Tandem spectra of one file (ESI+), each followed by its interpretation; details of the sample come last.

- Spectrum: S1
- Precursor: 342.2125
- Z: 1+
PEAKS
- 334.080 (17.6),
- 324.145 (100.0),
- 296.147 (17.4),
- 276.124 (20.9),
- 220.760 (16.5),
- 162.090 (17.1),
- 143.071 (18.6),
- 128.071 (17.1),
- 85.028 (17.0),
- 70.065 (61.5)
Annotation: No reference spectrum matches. Formula: undetermined. Small ions: 128.071 C6H10NO2+, 85.028 C4H5O2+, 70.065 C4H8N+. Elutes at 0.5 min.

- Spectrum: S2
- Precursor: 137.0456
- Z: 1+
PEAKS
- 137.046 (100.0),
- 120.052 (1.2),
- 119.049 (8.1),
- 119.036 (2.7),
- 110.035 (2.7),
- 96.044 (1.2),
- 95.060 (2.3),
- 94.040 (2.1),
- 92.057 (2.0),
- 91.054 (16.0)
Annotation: The ion is C5H5N4O+. Elutes at 0.3 min.

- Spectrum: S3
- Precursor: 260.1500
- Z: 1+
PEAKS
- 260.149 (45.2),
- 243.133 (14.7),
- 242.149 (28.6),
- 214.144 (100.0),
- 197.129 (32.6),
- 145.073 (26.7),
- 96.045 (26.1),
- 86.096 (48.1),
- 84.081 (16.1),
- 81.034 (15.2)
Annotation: Best ion formula, uncertain: C12H22NO5+. Elutes at 0.6 min.
Peaks:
- m/z 260.149 C12H22NO5+ precursor
- m/z 214.144 C11H20NO3+
- m/z 96.045 C5H6NO+
- m/z 86.096 C5H12N+
- m/z 84.081 C5H10N+
- m/z 81.034 C5H5O+

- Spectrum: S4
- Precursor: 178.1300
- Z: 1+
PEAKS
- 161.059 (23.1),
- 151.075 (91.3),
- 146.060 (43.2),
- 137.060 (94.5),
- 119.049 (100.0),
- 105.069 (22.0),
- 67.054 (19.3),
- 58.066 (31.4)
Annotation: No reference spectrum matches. Formula: undetermined. Small ions: 67.054 C5H7+, 58.066 C3H8N+. Elutes at 0.7 min.

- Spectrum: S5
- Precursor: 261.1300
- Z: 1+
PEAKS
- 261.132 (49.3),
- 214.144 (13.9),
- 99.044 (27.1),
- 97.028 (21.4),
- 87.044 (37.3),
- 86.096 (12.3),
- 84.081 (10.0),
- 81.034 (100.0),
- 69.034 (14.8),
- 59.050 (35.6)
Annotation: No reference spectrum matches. Formula: undetermined. Small ions: 81.034 C5H5O+, 69.034 C4H5O+, 59.050 C3H7O+. Elutes at 0.5 min.

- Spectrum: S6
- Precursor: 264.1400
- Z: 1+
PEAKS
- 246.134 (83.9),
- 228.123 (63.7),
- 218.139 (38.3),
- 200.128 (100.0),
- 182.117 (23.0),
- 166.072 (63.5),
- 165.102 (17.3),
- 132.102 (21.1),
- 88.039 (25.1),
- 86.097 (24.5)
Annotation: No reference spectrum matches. Formula: undetermined. Small ions: 86.097 C5H12N+. Elutes at 0.4 min.

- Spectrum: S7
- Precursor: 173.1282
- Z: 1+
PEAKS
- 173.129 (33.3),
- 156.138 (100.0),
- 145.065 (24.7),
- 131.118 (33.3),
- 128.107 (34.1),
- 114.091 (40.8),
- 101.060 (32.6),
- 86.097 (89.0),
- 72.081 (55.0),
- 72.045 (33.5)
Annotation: The ion is C8H17N2O2+. Possibly formed in the source. Elutes at 0.6 min.
Peaks:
- m/z 173.129 C8H17N2O2+ precursor
- m/z 131.118 C6H15N2O+
- m/z 128.107 C7H14NO+
- m/z 114.091 C6H12NO+
- m/z 101.060 C5H9O2+
- m/z 86.097 C5H12N+
- m/z 72.081 C4H10N+
- m/z 72.045 C3H6NO+

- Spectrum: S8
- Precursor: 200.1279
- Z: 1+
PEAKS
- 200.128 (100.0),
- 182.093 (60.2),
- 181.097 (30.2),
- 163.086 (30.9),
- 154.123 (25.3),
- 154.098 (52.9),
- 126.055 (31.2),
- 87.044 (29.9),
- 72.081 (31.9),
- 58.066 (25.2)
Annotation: Likely formula C10H17NO3 ([M+H]+, ion C10H18NO3+). Elutes at 0.4 min.
Peaks:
- m/z 200.128 C10H18NO3+ precursor
- m/z 182.093 C10H14O3+•
- m/z 154.123 C9H16NO+
- m/z 126.055 C6H8NO2+
- m/z 87.044 C4H7O2+
- m/z 72.081 C4H10N+
- m/z 58.066 C3H8N+

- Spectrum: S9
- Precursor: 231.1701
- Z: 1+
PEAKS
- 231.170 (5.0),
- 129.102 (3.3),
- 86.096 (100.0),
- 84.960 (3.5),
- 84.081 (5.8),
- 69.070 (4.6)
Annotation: [M+H]+ of C11H22N2O3; a weak lead is H-Ile-Val-OH, CCC(C)C(N)C(=O)NC(C(=O)O)C(C)C or something close to it. Class: Carboxylic acids and derivatives. Elutes at 0.6 min.
Peaks:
- m/z 231.170 C11H23N2O3+ precursor
- m/z 86.096 C5H12N+
- m/z 84.081 C5H10N+
- m/z 69.070 C5H9+
Candidates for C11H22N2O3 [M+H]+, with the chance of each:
- H-Ile-Val-OH, CCC(C)C(N)C(=O)NC(C(=O)O)C(C)C, p=51%
- Leucylvaline, CC(C)CC(N)C(=O)NC(C(=O)O)C(C)C, p=6%
- something else, p=43%

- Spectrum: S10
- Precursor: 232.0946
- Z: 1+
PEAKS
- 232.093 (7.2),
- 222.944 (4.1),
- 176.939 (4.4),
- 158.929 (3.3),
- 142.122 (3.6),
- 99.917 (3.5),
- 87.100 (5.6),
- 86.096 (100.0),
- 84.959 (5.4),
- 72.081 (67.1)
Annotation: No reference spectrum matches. Formula: undetermined. Small ions: 86.096 C5H12N+, 72.081 C4H10N+. Elutes at 0.9 min.

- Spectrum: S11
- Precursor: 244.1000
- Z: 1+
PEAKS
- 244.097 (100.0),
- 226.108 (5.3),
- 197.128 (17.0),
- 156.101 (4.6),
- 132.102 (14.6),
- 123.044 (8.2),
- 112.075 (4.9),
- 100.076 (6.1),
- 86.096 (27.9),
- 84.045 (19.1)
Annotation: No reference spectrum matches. Formula: undetermined. Small ions: 132.102 C6H14NO2+, 123.044 C7H7O2+, 112.075 C6H10NO+, 100.076 C5H10NO+, 86.096 C5H12N+, 84.045 C4H6NO+. Elutes at 0.6 min.

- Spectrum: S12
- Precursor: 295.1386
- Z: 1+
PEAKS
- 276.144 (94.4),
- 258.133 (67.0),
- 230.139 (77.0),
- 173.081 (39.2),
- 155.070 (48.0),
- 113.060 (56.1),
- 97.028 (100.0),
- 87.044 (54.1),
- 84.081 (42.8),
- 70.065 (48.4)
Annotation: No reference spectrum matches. Formula: undetermined. Small ions: 113.060 C6H9O2+, 87.044 C4H7O2+, 84.081 C5H10N+, 70.065 C4H8N+. Elutes at 0.4 min.

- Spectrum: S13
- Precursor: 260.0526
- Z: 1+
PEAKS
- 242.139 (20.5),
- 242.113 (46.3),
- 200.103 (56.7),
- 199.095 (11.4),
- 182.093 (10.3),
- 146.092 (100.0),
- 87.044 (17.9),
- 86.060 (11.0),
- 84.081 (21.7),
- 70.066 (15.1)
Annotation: Best ion formula, uncertain: C11H11NNaO5+. Another ion of the same compound would help confirm this. Elutes at 0.3 min.

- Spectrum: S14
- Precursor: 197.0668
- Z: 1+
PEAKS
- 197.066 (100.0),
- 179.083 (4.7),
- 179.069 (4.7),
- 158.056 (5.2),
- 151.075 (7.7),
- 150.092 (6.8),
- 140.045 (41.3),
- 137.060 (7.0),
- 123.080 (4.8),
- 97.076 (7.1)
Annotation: Likely formula C7H8N4O3 ([M+H]+, ion C7H9N4O3+). Elutes at 0.7 min.
Peaks:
- m/z 197.066 C7H9N4O3+ precursor
- m/z 158.056 C5H8N3O3+
- m/z 140.045 C5H6N3O2+
- m/z 97.076 C5H9N2+
Candidates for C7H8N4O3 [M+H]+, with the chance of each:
- 1,7-dimethyluric acid, Cn1c(=O)[nH]c2[nH]c(=O)n(C)c2c1=O, p=33%
- 1,3-dimethyluric acid, Cn1c(=O)c2[nH]c(=O)[nH]c2n(C)c1=O, p=6%
- 1,9-dimethyluric acid, Cn1c(=O)[nH]c2c([nH]c(=O)n2C)c1=O, p=4%
- something else, p=57%

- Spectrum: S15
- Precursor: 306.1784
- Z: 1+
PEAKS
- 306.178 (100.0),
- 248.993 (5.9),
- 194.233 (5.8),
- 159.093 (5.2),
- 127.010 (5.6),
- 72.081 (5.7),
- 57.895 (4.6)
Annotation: The ion is C14H25N3NaO3+. Another ion of the same compound would help confirm this. Elutes at 0.6 min.

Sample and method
Organism: Homo sapiens
MS platform: Q Exactive
Material: stool
Treatment: sleep restriction/sleep loss
Method: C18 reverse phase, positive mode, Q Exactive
Extract: ethanol-water (9:1)
Time: visit 2
Dataset: ONR Primary - Stool
